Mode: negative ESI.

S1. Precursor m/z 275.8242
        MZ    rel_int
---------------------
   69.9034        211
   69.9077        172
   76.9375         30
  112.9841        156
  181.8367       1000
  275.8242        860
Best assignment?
Likely inorganic or metal-containing ion. Retention 34.7 min. Collision energy 21.5.

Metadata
Species: Solanum lycopersicum
MS platform: Thermo Q Exactive Plus Orbitrap
Study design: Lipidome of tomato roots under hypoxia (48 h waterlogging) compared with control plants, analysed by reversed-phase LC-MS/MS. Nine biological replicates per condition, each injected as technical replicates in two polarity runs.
Sample metadata: treatment: control (no waterlogging); method: C30 reversed phase, negative mode; extract: isopropanol/chloroform/methanol lipid extraction; material: roots; strain: Moneymaker
Project: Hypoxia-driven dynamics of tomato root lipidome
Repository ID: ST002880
